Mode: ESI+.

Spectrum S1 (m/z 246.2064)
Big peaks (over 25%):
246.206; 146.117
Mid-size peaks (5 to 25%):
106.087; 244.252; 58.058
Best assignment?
C13H28NO3+; most likely C13H27NO3 as [M+H]+. No structure assigned. Confidence 0.78. Retention 0.5 min.
Peak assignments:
106.087 C4H12NO2+
146.117 C7H16NO2+
246.206 C13H28NO3+ (precursor)

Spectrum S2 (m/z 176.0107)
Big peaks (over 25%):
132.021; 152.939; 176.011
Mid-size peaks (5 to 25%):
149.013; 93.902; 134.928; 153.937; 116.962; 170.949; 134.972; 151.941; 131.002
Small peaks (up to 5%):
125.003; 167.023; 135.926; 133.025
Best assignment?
Ion formula probably C7H7KNO2+. This ion alone may not settle the call. Confidence 0.59. Retention 0.3 min.
Peak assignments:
132.021 C6H7KN+
176.011 C7H7KNO2+ (precursor)

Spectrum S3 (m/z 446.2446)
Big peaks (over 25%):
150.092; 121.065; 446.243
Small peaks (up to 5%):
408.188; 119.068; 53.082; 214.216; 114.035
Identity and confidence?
C27H32N3O3+; most likely C27H31N3O3 as [M+H]+. No structure assigned. Confidence 0.71. Retention 3.3 min.
Peak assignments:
121.065 C8H9O+
150.092 C9H12NO+
446.243 C27H32N3O3+ (precursor)
Candidates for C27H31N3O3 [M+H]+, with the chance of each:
COc1ccc(CNC(=O)c2ccc(CN3CCN(c4ccccc4OC)CC3)cc2)cc1: 0.12
COc1ccccc1CNC(=O)c1ccc(CN2CCN(c3ccccc3OC)CC2)cc1: 0.05
not listed: 0.83

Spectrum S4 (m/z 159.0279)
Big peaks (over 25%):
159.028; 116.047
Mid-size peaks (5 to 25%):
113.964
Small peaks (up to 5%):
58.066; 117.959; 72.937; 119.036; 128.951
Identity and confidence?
The ion is C5H4N4NaO+. This ion alone may not settle the call. Retention 0.3 min.

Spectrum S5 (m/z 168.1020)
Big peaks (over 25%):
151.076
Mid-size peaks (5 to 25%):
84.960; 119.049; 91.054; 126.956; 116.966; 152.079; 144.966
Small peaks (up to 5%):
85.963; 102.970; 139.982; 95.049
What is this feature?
The ion is C9H14NO2+. A better scan would help confirm this. Confidence 0.98. Retention 0.5 min.
Peak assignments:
91.054 C7H7+
119.049 C8H7O+
151.076 C9H11O2+

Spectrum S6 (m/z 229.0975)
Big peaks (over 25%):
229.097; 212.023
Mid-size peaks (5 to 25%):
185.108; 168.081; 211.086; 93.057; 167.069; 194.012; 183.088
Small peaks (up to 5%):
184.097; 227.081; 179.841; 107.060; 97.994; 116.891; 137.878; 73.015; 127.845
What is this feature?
C13H13N2O2+; most likely C13H12N2O2 as [M+H]+. No structure assigned. Retention 0.7 min.

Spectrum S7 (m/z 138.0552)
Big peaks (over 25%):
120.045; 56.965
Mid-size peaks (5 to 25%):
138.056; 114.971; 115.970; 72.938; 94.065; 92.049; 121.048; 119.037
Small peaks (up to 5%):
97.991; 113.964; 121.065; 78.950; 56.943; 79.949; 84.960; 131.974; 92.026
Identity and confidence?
The ion is C7H8NO2+. Retention 2.0 min.

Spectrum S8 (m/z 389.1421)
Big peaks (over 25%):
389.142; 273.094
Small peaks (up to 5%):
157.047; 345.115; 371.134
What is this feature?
Ion formula probably C15H26NaO10+. Confidence 0.89. Retention 0.4 min.
Peak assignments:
157.047 C5H10NaO4+
273.094 C10H18NaO7+
345.115 C13H22NaO9+
389.142 C15H26NaO10+ (precursor)

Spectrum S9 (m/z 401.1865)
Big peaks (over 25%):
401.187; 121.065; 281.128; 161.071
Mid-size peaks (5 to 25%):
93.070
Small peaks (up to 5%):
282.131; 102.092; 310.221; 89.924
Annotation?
Ion formula probably C25H25N2O3+. Confidence 0.51. Retention 3.3 min.
Peak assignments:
93.070 C7H9+
121.065 C8H9O+
161.071 C9H9N2O+
281.128 C17H17N2O2+
401.187 C25H25N2O3+ (precursor)

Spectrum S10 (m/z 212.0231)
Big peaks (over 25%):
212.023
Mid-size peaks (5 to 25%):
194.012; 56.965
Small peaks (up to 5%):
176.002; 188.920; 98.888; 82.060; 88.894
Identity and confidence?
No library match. No formula scored well. Precursor loses H2O to 194.012, 2 H2O to 176.002. Retention 0.7 min.

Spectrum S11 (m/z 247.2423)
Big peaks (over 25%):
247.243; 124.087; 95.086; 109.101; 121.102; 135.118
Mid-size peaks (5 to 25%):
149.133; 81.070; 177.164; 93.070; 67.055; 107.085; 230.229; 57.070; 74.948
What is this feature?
The ion is C18H31+. Confidence 1.00. Retention 6.9 min.
Peak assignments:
57.070 C4H9+
67.055 C5H7+
81.070 C6H9+
93.070 C7H9+
95.086 C7H11+
107.085 C8H11+
109.101 C8H13+
121.102 C9H13+
135.118 C10H15+
149.133 C11H17+
177.164 C13H21+
247.243 C18H31+ (precursor)
Candidates, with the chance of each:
octadeca-7,9,12-trien-6-ol, CCCCCC=CCC=CC=CC(O)CCCCC as [M+H-H2O]+: 0.16
octadeca-9,12,15-trien-8-ol, CCC=CCC=CCC=CC(O)CCCCCCC as [M+H-H2O]+: 0.08
octadeca-3,6,9,12-tetraene, CCC=CCC=CCC=CCC=CCCCCC as [M+H]+: 0.06
not listed: 0.70

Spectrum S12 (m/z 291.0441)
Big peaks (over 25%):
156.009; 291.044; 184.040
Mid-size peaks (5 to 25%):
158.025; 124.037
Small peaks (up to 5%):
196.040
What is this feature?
Tentatively Homocystine, NC(CCSSCCC(N)C(=O)O)C(=O)O or a related isomer (C8H16N2O4S2, [M+Na]+). Confidence 0.69. Retention 0.3 min.
Peak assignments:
124.037 C4H7NNaO2+
156.009 C4H7NNaO2S+
158.025 C4H9NNaO2S+
184.040 C6H11NNaO2S+
291.044 C8H16N2NaO4S2+ (precursor)
Candidates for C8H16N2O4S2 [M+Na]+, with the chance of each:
Homocystine, NC(CCSSCCC(N)C(=O)O)C(=O)O: 0.47
CC(SSC(C)C(N)C(=O)O)C(N)C(=O)O: 0.10
not listed: 0.43

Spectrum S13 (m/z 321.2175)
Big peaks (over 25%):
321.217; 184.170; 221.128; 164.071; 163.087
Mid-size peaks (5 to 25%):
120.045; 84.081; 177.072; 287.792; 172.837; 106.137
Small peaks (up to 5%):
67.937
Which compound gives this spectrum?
Ion formula probably C18H29N2O3+. Confidence 0.74. Retention 2.8 min.
Peak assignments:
84.081 C5H10N+
120.045 C7H6NO+
163.087 C9H11N2O+
164.071 C9H10NO2+
184.170 C11H22NO+
221.128 C12H17N2O2+
321.217 C18H29N2O3+ (precursor)

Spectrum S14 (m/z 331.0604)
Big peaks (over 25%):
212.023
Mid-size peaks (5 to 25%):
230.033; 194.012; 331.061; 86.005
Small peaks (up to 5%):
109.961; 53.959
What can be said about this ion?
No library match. Tentative formulas, best first: C12H15N2O7S+ 0.27. Retention 0.7 min.

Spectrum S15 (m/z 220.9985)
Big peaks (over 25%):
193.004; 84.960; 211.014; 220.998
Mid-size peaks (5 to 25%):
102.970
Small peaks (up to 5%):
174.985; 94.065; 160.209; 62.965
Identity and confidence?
Likely calcium adduct ion: CaC6H5N4O3+. Confidence 0.60. Retention 0.4 min.

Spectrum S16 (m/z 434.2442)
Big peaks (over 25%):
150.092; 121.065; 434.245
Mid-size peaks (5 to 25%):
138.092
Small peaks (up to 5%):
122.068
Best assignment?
C26H32N3O3+; most likely C26H31N3O3 as [M+H]+. No structure assigned. Confidence 0.88. Retention 3.5 min.
Peak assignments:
121.065 C8H9O+
138.092 C8H12NO+
150.092 C9H12NO+
434.245 C26H32N3O3+ (precursor)

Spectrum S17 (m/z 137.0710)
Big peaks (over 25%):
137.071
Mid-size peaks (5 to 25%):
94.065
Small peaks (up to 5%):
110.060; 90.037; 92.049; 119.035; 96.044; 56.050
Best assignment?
[M]+ of C7H9N2O; probably 1-Methylnicotinamide, C[n+]1cccc(C(N)=O)c1 or a near isomer. Class: Pyridines and derivatives. Confidence 0.71. Retention 0.3 min.
Peak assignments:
56.050 C3H6N+
92.049 C6H6N+
94.065 C6H8N+
96.044 C5H6NO+
110.060 C6H8NO+
137.071 C7H9N2O+ (precursor)
Candidates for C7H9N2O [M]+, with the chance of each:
1-Methylnicotinamide, C[n+]1cccc(C(N)=O)c1: 0.43
not listed: 0.57

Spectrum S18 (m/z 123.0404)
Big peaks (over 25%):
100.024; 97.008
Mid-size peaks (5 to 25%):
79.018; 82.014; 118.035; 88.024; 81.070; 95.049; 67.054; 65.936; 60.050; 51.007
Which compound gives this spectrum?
Likely magnesium adduct ion: MgC4H7N2O+. Confidence 0.92. Retention 2.1 min.

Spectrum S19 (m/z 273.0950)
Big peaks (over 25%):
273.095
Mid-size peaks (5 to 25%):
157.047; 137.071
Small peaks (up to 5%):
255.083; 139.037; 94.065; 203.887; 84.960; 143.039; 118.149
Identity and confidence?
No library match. No formula scored well. Retention 0.3 min.

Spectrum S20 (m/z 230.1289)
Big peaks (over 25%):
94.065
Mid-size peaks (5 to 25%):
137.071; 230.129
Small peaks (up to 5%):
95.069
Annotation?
C13H16N3O+; most likely C13H15N3O as [M+H]+. No structure assigned. Confidence 0.90. Retention 0.3 min.
Peak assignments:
94.065 C6H8N+
137.071 C7H9N2O+
230.129 C13H16N3O+ (precursor)

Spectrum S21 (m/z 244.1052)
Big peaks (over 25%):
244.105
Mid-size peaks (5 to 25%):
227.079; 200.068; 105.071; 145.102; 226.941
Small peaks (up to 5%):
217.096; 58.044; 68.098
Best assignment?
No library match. No formula scored well. Precursor loses NH3 to 227.079. Retention 0.3 min.

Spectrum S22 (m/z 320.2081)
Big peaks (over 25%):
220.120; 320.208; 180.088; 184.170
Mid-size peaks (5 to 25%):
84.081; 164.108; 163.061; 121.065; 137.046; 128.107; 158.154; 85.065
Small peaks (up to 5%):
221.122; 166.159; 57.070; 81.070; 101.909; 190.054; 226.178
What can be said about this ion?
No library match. No formula scored well. Precursor loses C6H10O5 to 158.154. Retention 0.4 min.

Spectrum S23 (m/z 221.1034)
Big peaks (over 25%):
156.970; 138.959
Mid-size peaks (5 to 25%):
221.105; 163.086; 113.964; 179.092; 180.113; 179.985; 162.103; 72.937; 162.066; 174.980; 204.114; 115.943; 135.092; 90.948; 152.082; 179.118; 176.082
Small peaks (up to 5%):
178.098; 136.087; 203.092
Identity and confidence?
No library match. No formula scored well. Precursor loses C2H2O to 179.092. Retention 11.7 min.

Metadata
Mass spectrometer: Q Exactive
Preparation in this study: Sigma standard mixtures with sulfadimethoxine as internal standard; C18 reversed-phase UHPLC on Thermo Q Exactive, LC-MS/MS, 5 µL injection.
Sample: material: Sigma chemical standard mixture; run type: standard; method: C18 reversed-phase UHPLC, Q Exactive, LC-MS/MS
Title: ONR - Primary - Standards
